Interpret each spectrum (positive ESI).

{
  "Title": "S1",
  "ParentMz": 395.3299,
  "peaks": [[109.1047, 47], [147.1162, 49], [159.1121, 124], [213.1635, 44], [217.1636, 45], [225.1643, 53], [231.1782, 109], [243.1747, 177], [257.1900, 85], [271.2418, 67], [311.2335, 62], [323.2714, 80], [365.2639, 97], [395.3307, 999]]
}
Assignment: Best ion formula, uncertain: C28H43O+. RT 5.8 min.
Candidates, with the chance of each: 1alpha-hydroxyvitamin D2, C=C1C(=CC=C2CCCC3(C)C2CCC3C(C)C=CC(C)C(C)C)CC(O)CC1O as [M+H-H2O]+ (25%); ergosta-5,7,22,24(28)-tetraen-3beta-ol, C=C(C=CC(C)C1CCC2C3=CC=C4CC(O)CCC4(C)C3CCC21C)C(C)C as [M+H]+ (9%); C=C1CCC(O)CC1=CC=C1CCCC2(C)C1CCC2C(C)C=CC(=C)C(C)C as [M+H]+ (7%); C=C1CCC(O)CC1=CC=C1CCCC2(C)C1C=CC2C(C)C=CC(C)C(C)C as [M+H]+ (3%); something else (56%)
Assigned peaks: 147.1162 C11H15+; 213.1635 C16H21+; 225.1643 C17H21+; 243.1747 C17H23O+; 257.1900 C18H25O+; 271.2418 C20H31+; 323.2714 C24H35+; 395.3307 C28H43O+ precursor

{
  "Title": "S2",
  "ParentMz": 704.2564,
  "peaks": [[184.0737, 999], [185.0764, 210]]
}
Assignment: Formula candidates: C38H39N3NaO9+ 0.35. RT 6.0 min.

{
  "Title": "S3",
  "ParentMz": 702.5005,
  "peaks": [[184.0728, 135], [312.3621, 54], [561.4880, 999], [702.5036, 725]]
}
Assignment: Best ion formula, uncertain: C38H73NO8P+. Class: Glycerophospholipids. RT 6.1 min.
Assigned peaks: 184.0728 C5H15NO4P+; 312.3621 C21H46N+; 561.4880 C36H65O4+; 702.5036 C38H73NO8P+ precursor

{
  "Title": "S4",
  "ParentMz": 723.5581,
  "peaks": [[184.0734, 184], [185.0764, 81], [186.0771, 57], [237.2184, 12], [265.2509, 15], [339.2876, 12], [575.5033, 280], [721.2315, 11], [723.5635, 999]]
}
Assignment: Best ion formula, uncertain: C38H80N2O8P+. Another ion of the same compound would help confirm this. RT 6.4 min.
Assigned peaks: 184.0734 C5H15NO4P+; 265.2509 C18H33O+; 339.2876 C21H39O3+; 723.5635 C38H80N2O8P+ precursor

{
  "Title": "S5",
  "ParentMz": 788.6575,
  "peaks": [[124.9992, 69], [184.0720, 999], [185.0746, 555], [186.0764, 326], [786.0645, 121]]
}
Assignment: [M+H]+ of PC O-37:1, C45H90NO7P. RT 6.9 min.

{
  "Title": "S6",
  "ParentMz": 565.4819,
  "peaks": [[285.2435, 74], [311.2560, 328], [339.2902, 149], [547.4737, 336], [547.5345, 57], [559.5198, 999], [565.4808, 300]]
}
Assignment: Best ion formula, uncertain: C35H65O5+. RT 7.1 min.

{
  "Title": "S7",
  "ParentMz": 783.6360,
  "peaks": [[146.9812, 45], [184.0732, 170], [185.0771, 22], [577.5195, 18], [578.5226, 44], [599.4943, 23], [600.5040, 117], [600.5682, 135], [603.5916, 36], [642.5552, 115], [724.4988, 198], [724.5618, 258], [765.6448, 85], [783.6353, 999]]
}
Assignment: Likely the lipid SM 38:0;O2 (C43H89N2O6P, [M+Na]+). Another ion of the same compound would help confirm this. RT 7.5 min.
Assigned peaks: 600.5040 C33H72NNaO4P+; 724.5618 C40H80NNaO6P+; 783.6353 C43H89N2NaO6P+ precursor

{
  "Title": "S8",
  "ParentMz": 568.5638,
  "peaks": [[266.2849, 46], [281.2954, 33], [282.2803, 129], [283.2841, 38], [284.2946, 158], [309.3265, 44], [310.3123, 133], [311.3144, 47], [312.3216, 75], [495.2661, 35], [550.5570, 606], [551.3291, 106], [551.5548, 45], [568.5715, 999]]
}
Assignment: Formula candidates: C36H74NO3+ 0.94. Top candidate: [M+H]+ of C36H73NO3. If C36H74NO3+: main product ions: 550.5570 C36H72NO2+, 310.3123 C20H40NO+, 284.2946 C18H38NO+, 282.2803 C18H36NO+, 266.2849 C18H36N+. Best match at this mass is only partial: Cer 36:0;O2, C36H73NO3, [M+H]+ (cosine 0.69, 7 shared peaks). RT 7.6 min.

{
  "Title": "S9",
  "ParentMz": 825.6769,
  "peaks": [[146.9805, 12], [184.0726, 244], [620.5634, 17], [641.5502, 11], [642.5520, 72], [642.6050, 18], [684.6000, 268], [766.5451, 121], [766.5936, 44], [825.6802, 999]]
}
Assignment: The ion is C48H94N2O6P+. RT 7.7 min.

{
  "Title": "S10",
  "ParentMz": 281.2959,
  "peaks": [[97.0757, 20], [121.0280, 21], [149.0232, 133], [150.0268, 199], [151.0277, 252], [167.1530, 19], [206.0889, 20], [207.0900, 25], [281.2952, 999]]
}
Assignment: Best ion formula, uncertain: C18H37N2+. RT 7.7 min.

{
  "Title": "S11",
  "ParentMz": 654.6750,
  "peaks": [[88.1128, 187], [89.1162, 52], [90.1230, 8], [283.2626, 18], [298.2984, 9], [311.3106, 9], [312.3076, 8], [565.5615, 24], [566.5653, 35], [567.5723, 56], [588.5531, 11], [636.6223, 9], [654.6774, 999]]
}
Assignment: By mass alone: 88.1128 C5H14N+. Formula candidates: C42H88NO3+ 0.49. RT 7.8 min.

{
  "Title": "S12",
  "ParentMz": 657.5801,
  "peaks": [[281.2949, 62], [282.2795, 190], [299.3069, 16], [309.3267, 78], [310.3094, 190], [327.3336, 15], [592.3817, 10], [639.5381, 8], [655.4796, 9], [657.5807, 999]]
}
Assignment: Formula candidates: C38H77N2O6+ 0.24. RT 7.8 min.

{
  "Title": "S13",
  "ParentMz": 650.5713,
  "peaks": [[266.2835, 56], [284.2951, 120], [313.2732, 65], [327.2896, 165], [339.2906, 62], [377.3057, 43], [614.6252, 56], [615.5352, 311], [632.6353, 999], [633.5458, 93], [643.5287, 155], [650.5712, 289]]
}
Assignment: The ion is C40H76NO5+. A better scan would help confirm this. RT 8.0 min.

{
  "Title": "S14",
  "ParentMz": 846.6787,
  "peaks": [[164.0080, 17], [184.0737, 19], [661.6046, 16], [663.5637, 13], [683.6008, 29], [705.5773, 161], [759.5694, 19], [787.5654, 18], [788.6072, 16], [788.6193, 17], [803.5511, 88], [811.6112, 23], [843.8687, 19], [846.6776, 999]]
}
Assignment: Best ion formula, uncertain: C49H94NNaO6P+. Another ion of the same compound would help confirm this. RT 8.1 min.
Assigned peaks: 164.0080 C2H8NNaO4P+; 759.5694 C44H81NaO6P+; 846.6776 C49H94NNaO6P+ precursor

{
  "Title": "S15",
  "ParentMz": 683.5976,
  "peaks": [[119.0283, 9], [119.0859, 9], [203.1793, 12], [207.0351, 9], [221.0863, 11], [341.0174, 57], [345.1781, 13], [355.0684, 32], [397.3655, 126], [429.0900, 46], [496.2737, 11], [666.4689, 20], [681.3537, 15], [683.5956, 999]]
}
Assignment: Reads as siloxane background ion. RT 8.1 min.

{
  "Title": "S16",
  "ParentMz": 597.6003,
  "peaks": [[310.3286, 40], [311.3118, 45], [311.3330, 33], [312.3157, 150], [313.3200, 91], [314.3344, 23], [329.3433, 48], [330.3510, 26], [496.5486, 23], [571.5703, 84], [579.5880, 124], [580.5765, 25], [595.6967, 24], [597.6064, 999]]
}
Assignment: Mass differences fit NH3 to 580.5765, H2O to 579.5880. RT 8.3 min.

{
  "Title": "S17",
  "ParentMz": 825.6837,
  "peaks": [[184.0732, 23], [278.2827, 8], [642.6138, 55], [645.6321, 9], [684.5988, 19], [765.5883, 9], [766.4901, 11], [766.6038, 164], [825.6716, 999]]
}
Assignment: Likely the lipid SM 41:0;O2 (C46H95N2O6P, [M+Na]+). RT 8.3 min.
Assigned peaks: 766.6038 C43H86NNaO6P+; 825.6716 C46H95N2NaO6P+ precursor

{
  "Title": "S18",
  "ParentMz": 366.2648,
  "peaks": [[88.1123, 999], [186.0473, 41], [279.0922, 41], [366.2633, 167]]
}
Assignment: By mass alone: 88.1123 C5H14N+. Formula candidates: C21H36NO4+ 0.59. RT 8.8 min.

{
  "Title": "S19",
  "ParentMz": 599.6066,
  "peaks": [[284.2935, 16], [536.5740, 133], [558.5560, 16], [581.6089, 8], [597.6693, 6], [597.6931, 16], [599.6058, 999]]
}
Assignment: Formula candidates: C37H79N2O3+ 0.33. RT 8.8 min.

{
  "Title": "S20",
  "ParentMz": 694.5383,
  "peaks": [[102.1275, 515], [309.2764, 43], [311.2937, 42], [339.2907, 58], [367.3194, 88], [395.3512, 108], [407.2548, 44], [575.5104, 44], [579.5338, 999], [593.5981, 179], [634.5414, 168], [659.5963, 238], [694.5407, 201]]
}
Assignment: Best ion formula, uncertain: C37H77NO8P+. RT 8.8 min.

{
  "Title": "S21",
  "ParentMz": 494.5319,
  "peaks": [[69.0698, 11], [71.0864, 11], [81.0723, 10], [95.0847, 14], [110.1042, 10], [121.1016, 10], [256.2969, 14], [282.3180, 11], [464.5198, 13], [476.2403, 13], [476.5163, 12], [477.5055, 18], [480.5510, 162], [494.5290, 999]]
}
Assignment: Mass differences fit NH3 to 477.5055. By mass alone: 121.1016 C9H13+, 71.0864 C5H11+, 69.0698 C5H9+. RT 9.6 min.

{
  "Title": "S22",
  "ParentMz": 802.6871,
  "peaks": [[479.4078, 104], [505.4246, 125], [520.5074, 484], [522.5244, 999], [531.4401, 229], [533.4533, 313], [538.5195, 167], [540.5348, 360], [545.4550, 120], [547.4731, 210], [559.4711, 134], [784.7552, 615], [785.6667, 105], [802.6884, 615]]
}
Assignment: Best ion formula, uncertain: C50H92NO6+. RT 9.6 min.
Assigned peaks: 479.4078 C30H55O4+; 505.4246 C32H57O4+; 520.5074 C34H66NO2+; 522.5244 C34H68NO2+; 531.4401 C34H59O4+; 533.4533 C34H61O4+; 538.5195 C34H68NO3+; 540.5348 C34H70NO3+; 545.4550 C35H61O4+; 547.4731 C35H63O4+; 559.4711 C36H63O4+; 785.6667 C50H89O6+; 802.6884 C50H92NO6+ precursor

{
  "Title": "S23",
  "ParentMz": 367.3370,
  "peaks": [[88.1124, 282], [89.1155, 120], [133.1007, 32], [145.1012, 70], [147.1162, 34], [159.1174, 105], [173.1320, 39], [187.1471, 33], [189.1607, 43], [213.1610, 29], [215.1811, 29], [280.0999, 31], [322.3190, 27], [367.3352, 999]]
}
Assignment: By mass alone: 159.1174 C12H15+, 145.1012 C11H13+, 133.1007 C10H13+, 88.1124 C5H14N+. RT 9.8 min.

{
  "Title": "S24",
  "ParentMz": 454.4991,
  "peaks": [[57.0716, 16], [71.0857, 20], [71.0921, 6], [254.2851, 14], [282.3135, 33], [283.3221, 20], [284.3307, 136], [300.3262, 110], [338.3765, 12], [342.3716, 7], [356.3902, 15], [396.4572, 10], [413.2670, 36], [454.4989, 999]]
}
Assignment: C30H64NO+; most likely C30H64NO as [M]+. No structure assigned. RT 9.8 min.
Assigned peaks: 71.0857 C5H11+; 254.2851 C17H36N+; 282.3135 C19H40N+; 284.3307 C19H42N+; 300.3262 C19H42NO+; 338.3765 C23H48N+; 342.3716 C22H48NO+; 356.3902 C23H50NO+; 396.4572 C27H58N+; 454.4989 C30H64NO+ precursor

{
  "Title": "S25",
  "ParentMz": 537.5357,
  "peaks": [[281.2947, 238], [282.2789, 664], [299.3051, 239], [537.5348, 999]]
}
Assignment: Tentatively N-[2-(hexadecanoylamino)ethyl]hexadecanamide, CCCCCCCCCCCCCCCC(=O)NCCNC(=O)CCCCCCCCCCCCCCC or a related isomer (C34H68N2O2, [M+H]+). RT 9.9 min.
Candidates for C34H68N2O2 [M+H]+, with the chance of each: N-[2-(hexadecanoylamino)ethyl]hexadecanamide, CCCCCCCCCCCCCCCC(=O)NCCNC(=O)CCCCCCCCCCCCCCC (42%); 2-hexyl-N-[2-(2-hexyldecanoylamino)ethyl]decanamide, CCCCCCCCC(CCCCCC)C(=O)NCCNC(=O)C(CCCCCC)CCCCCCCC (4%); something else (54%)
Assigned peaks: 281.2947 C18H37N2+; 282.2789 C18H36NO+; 299.3051 C18H39N2O+; 537.5348 C34H69N2O2+ precursor

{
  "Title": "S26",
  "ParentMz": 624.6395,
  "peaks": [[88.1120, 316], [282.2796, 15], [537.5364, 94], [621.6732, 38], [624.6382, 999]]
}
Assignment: By mass alone: 88.1120 C5H14N+. Formula candidates: C44H82N+ 0.15. RT 9.9 min.

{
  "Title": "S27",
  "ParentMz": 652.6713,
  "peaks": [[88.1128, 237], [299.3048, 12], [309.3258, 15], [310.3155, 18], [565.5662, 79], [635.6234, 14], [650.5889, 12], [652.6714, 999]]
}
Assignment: By mass alone: 88.1128 C5H14N+. Formula candidates: C46H86N+ 0.26. RT 10.0 min.

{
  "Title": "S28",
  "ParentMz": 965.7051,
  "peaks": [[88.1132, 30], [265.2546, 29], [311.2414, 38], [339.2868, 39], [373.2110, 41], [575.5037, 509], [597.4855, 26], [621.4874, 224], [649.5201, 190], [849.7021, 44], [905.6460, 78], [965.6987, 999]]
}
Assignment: Best ion formula, uncertain: C61H98KO6+. RT 10.1 min.
Assigned peaks: 339.2868 C21H39O3+; 373.2110 C21H34KO3+; 575.5037 C37H67O4+; 849.7021 C55H93O6+; 905.6460 C58H90KO5+; 965.6987 C61H98KO6+ precursor

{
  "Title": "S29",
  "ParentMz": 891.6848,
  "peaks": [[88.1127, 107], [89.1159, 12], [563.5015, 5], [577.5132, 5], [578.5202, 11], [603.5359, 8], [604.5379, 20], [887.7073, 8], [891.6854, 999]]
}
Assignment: The ion is C55H96KO6+. Another ion of the same compound would help confirm this. RT 10.1 min.

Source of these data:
Source: Homo sapiens
Strain: Huh7 Lok cell line
Medium: delipidated serum DMEM
Method: QTOF positive mode
Time: 24 h
Genotype: empty vector
Dose: 200 uM
Treatment: oleic acid
Material: cells
Study: Metabolomics Workbench ST000685 - GNPS - Lipidomics analysis for human liver cell lines
Tags: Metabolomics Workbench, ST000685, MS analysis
